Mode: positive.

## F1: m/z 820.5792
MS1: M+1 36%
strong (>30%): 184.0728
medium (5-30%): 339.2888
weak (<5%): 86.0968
Ion formula probably C47H83NO8P+. Retention 9.0 min. Collision energy 25.
Assigned peaks: 339.2888 = C21H39O3+; 184.0728 = C5H15NO4P+; 86.0968 = C5H12N+

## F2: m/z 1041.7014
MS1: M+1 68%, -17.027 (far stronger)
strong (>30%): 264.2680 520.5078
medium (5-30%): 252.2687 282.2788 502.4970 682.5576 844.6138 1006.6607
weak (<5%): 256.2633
[M+NH4]+ of C52H97NO18; a weak lead is iGb3Cer d18:1/16:0, CCCCCCCCCCCCCC=CC(O)C(COC1OC(CO)C(OC2OC(CO)C(O)C(OC3OC(CO)C(O)C(O)C3O)C2O)C(O)C1O)NC(=O)CCCCCCCCCCCCCCC or something close to it. Likely class: Sphingolipids. Confidence 0.52. Retention 8.9 min. Collision energy 25.
Assigned peaks: 844.6138 = C46H86NO12+; 502.4970 = C34H64NO+; 282.2788 = C18H36NO+; 264.2680 = C18H34N+; 252.2687 = C17H34N+

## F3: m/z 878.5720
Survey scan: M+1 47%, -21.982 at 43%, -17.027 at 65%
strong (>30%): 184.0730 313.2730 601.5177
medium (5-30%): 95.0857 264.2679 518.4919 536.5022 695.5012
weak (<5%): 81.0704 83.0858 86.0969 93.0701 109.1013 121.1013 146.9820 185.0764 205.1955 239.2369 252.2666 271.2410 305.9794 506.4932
The ion is C45H85NO13P+. Likely class: Glycerophospholipids. A better scan would help confirm this. Confidence 0.96. Retention 9.0 min. Collision energy 25.
Assigned peaks: 695.5012 = C40H72O7P+; 601.5177 = C39H69O4+; 536.5022 = C34H66NO3+; 518.4919 = C34H64NO2+; 313.2730 = C19H37O3+; 264.2679 = C18H34N+; 205.1955 = C15H25+; 184.0730 = C5H15NO4P+; 109.1013 = C8H13+; 95.0857 = C7H11+; 81.0704 = C6H9+

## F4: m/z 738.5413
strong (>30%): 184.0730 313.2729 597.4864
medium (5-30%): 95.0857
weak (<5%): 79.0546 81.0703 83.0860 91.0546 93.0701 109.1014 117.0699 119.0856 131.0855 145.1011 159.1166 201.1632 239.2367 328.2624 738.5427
Ion formula probably C42H77NO7P+. Confidence 0.55. The spectrum may be mixed. Retention 8.9 min. Collision energy 25.
Assigned peaks: 738.5427 = C42H77NO7P+ (precursor); 313.2729 = C19H37O3+; 239.2367 = C16H31O+; 184.0730 = C5H15NO4P+; 131.0855 = C10H11+; 109.1014 = C8H13+; 95.0857 = C7H11+; 91.0546 = C7H7+; 81.0703 = C6H9+

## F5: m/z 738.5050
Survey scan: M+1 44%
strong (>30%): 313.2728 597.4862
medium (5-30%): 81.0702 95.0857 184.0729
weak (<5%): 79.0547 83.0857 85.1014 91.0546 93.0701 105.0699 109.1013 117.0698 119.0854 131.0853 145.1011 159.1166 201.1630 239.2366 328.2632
The ion is C41H73NO8P+. Retention 9.0 min. Collision energy 25.

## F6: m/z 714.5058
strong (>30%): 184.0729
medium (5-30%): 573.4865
Ion formula probably C39H73NO8P+. Likely class: Glycerophospholipids. Confidence 0.88. The spectrum may be mixed. Retention 9.0 min. Collision energy 25.
Assigned peaks: 573.4865 = C37H65O4+; 184.0729 = C5H15NO4P+

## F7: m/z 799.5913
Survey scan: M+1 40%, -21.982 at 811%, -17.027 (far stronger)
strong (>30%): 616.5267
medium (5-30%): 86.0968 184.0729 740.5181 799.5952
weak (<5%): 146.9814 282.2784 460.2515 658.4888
A weak lead: SM 37:1;O4, C42H85N2O8P, [M+Na]+. Confidence 0.59. Retention 9.0 min. Collision energy 25.
Assigned peaks: 799.5952 = C42H85N2NaO8P+ (precursor); 740.5181 = C39H76NNaO8P+ loss of C3H9N; 616.5267 = C37H71NNaO4+; 146.9814 = C2H5NaO4P+; 86.0968 = C5H12N+

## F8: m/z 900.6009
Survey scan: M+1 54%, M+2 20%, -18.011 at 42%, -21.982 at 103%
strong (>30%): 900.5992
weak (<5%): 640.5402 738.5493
A weak lead: Hex2Cer 34:1;O3, C46H87NO14, [M+Na]+. This ion alone may not settle the call. Confidence 0.69. Retention 8.9 min. Collision energy 25.
Assigned peaks: 900.5992 = C46H87NNaO14+ (precursor); 738.5493 = C40H77NNaO9+; 640.5402 = C40H73NaO4+•

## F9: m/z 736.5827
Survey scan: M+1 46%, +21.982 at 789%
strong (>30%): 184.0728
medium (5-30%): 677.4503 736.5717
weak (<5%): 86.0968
A weak lead: PC O-32:0;O, C40H82NO8P, [M+H]+. Confidence 0.80. Retention 9.0 min. Collision energy 25.
Assigned peaks: 184.0728 = C5H15NO4P+

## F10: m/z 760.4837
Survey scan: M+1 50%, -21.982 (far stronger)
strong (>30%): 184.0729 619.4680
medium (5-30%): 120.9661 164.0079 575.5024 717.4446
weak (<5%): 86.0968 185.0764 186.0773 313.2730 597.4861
Ion formula probably C41H72NNaO8P+. Likely class: Glycerophospholipids. Confidence 0.87. Retention 9.0 min. Collision energy 25.
Assigned peaks: 717.4446 = C39H67NaO8P+ loss of C2H5N; 164.0079 = C2H8NNaO4P+

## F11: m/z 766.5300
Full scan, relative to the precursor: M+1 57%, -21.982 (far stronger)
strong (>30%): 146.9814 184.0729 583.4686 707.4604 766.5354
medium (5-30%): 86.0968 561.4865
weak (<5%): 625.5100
Mass differences fit C3H9N to 707.4604. Fragments with one fitting formula: 86.0968 C5H12N+. Retention 9.0 min. Collision energy 25.

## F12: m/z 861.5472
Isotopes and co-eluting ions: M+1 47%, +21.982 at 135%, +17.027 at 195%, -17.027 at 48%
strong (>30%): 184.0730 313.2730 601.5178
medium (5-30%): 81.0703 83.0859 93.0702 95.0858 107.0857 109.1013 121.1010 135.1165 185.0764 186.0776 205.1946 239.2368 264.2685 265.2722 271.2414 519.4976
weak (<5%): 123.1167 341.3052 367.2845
Fragments with one fitting formula: 135.1165 C10H15+, 121.1010 C9H13+, 109.1013 C8H13+, 107.0857 C8H11+, 95.0858 C7H11+, 93.0702 C7H9+, 83.0859 C6H11+, 81.0703 C6H9+. Retention 9.0 min. Collision energy 25.

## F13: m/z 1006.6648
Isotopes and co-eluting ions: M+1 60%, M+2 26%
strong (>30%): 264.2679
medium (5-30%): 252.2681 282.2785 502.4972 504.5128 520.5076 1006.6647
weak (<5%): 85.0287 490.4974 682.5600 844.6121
[M+H-H2O]+ of C52H97NO18; a weak lead is iGb3Cer d18:1/16:0, CCCCCCCCCCCCCC=CC(O)C(COC1OC(CO)C(OC2OC(CO)C(O)C(OC3OC(CO)C(O)C(O)C3O)C2O)C(O)C1O)NC(=O)CCCCCCCCCCCCCCC or something close to it. Likely class: Sphingolipids. Confidence 0.53. Retention 8.9 min. Collision energy 25.
Assigned peaks: 1006.6647 = C52H96NO17+ (precursor); 504.5128 = C34H66NO+; 502.4972 = C34H64NO+; 282.2785 = C18H36NO+; 264.2679 = C18H34N+; 252.2681 = C17H34N+
Structure candidates for C52H97NO18 [M+H-H2O]+, most likely first: CCCCCCCCCCCCCC=CC(O)C(COC1OC(CO)C(OC2OC(CO)C(OC3OC(CO)C(O)C(O)C3O)C(O)C2O)C(O)C1O)NC(=O)CCCCCCCCCCCCCCC: 24%; iGb3Cer d18:1/16:0, CCCCCCCCCCCCCC=CC(O)C(COC1OC(CO)C(OC2OC(CO)C(O)C(OC3OC(CO)C(O)C(O)C3O)C2O)C(O)C1O)NC(=O)CCCCCCCCCCCCCCC: 6%; CCCCCCCCCCCCCC=CC(O)C(COC1OC(COC2OC(COC3OC(CO)C(O)C(O)C3O)C(O)C(O)C2O)C(O)C(O)C1O)NC(=O)CCCCCCCCCCCCCCC: 4%; none of these: 66%

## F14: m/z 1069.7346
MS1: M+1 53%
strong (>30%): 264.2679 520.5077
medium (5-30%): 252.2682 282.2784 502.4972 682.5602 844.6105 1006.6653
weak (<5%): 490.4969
[M+NH4]+ of C54H101NO18; a weak lead is iGb3Cer d18:1/18:0, CCCCCCCCCCCCCC=CC(O)C(COC1OC(CO)C(OC2OC(CO)C(O)C(OC3OC(CO)C(O)C(O)C3O)C2O)C(O)C1O)NC(=O)CCCCCCCCCCCCCCCCC or something close to it. Likely class: Sphingolipids. Confidence 0.53. Retention 8.9 min. Collision energy 25.
Assigned peaks: 1006.6653 = C52H96NO17+ loss of C2H9NO; 682.5602 = C40H76NO7+; 502.4972 = C34H64NO+; 490.4969 = C33H64NO+; 282.2784 = C18H36NO+; 264.2679 = C18H34N+; 252.2682 = C17H34N+

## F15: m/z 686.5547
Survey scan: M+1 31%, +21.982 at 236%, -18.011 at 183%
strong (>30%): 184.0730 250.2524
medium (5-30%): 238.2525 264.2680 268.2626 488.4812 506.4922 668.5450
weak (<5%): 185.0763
Mass differences fit H2O to 668.5450, C6H12O6 to 506.4922. Retention 9.0 min. Collision energy 25.

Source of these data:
Source: Homo sapiens
Instrument: ABI Sciex 6600 TripleTOF
Strain: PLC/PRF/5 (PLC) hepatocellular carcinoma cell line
Genotype: wild type
Material: Cultured cells
Sample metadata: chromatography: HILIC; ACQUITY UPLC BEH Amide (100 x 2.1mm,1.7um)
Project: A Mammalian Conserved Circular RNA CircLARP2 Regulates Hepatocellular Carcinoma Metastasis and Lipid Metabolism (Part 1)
